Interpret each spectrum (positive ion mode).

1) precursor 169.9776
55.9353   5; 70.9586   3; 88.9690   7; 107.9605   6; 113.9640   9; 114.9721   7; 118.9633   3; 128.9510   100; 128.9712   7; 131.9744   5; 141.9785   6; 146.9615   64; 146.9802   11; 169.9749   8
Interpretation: Likely inorganic or metal-containing ion. Estimated probability 0.80. Retention time: 261 s.

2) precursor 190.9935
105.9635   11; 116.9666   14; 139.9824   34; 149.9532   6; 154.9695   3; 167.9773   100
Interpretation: Likely inorganic or metal-containing ion. Estimated probability 0.80. Retention time: 269 s.

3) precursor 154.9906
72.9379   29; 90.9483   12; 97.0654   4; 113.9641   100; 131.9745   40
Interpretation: Likely inorganic or metal-containing ion. Estimated probability 0.80. Retention time: 270 s.

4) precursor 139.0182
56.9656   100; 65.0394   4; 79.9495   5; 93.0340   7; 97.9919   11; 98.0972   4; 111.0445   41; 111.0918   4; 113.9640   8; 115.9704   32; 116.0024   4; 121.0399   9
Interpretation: Formula: undetermined. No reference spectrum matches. Retention time: 271 s.

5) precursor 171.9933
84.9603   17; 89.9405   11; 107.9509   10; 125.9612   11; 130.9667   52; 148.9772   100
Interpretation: Likely inorganic or metal-containing ion. Estimated probability 0.80. Retention time: 277 s.

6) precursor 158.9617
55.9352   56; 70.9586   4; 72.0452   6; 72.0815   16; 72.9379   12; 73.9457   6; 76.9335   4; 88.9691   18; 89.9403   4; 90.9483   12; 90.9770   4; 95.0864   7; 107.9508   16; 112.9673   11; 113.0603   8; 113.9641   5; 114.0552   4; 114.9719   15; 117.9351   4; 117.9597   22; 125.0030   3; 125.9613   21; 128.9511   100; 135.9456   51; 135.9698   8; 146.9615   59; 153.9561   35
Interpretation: Likely inorganic or metal-containing ion. Estimated probability 0.80. Retention time: 280 s.

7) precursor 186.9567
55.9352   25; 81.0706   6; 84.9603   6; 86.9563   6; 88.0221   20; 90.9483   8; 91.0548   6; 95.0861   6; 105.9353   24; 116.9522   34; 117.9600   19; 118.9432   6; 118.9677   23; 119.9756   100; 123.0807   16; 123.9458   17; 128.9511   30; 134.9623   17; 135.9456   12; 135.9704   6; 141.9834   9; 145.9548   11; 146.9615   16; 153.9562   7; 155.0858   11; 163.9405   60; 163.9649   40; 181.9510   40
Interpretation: Likely inorganic or metal-containing ion. Estimated probability 0.80. Retention time: 284 s.

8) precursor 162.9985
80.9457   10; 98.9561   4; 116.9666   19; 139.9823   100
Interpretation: Likely inorganic or metal-containing ion. Estimated probability 0.80. Retention time: 289 s.

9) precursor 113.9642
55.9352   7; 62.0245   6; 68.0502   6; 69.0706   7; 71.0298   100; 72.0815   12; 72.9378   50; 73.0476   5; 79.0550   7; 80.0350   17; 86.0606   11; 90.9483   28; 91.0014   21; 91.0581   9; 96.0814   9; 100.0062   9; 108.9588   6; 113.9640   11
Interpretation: Probably not a sample metabolite as such: iron adduct ion, FeC2H4NO+. Estimated probability 0.97. Retention time: 291 s.

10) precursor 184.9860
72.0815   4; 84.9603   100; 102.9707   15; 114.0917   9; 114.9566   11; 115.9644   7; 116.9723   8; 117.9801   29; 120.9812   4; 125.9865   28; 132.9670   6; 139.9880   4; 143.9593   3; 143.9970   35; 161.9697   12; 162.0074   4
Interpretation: Likely inorganic or metal-containing ion. Estimated probability 0.80. Retention time: 292 s.

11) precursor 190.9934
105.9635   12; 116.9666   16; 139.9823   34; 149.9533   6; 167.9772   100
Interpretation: Likely inorganic or metal-containing ion. Estimated probability 0.80. Retention time: 292 s.

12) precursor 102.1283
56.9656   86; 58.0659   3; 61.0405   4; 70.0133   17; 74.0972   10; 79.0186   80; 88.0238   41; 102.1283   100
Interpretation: Losses from the precursor: C2H4 to 74.0972. Ion formula probably C6H16N+. The call may need more than this one scan. Much of the strong signal is not assigned to this ion. Retention time: 296 s.

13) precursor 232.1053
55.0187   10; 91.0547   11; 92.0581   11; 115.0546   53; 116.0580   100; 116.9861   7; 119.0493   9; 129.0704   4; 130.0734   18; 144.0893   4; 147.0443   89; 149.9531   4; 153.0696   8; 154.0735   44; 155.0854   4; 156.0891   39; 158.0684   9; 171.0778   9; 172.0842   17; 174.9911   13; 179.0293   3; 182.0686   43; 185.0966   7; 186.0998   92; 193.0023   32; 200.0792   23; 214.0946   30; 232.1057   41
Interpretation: Losses from the precursor: H2O to 214.0946, CH4O to 200.0792, CH2O2 to 186.0998, C2H4O2 to 172.0842. The ion is C14H15O3+. The selected precursor is its M+1 isotope peak. Retention time: 296 s.

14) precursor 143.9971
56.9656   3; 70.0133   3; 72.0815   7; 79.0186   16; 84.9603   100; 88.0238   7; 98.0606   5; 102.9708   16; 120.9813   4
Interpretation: Probably not a sample metabolite as such: calcium adduct ion, CaC3H6NO3+. Estimated probability 0.58. Retention time: 298 s.

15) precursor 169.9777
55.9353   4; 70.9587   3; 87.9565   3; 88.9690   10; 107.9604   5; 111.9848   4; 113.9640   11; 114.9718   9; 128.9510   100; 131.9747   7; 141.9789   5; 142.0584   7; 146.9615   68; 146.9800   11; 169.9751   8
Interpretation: Likely inorganic or metal-containing ion. Estimated probability 0.80. Retention time: 304 s.

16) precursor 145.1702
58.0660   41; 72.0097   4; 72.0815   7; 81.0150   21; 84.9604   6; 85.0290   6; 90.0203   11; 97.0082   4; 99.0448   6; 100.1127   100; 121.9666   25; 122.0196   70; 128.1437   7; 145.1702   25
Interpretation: Losses from the precursor: C2H7N to 100.1127. C8H21N2+; most likely C8H20N2 as [M+H]+. No structure assigned. Likely class: Organonitrogen compounds. Estimated probability 0.86. Retention time: 308 s.

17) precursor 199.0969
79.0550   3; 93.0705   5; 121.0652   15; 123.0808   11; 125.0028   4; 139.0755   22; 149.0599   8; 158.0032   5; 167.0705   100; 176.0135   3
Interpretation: Losses from the precursor: CH4O to 167.0705, C2H4O2 to 139.0755. C10H15O4+; most likely C10H14O4 as [M+H]+. No structure assigned. Estimated probability 0.84. Retention time: 312 s.

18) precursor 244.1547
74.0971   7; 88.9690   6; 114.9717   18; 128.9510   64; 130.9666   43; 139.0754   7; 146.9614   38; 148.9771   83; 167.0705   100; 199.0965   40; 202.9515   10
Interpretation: Losses from the precursor: C2H7N to 199.0965. Ion formula probably C12H22NO4+. Much of the strong signal is not assigned to this ion. Retention time: 313 s.

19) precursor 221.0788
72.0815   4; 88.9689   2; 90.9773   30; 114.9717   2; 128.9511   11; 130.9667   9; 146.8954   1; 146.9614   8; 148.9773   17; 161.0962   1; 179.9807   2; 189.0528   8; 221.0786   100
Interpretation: Losses from the precursor: CH4O to 189.0528. The ion is C10H14NaO4+. Another ion of the same compound would help confirm this. Retention time: 314 s.

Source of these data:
Organism: Piper sarmentosum
Mass spectrometer: Q Exactive
Material: stem
Dataset: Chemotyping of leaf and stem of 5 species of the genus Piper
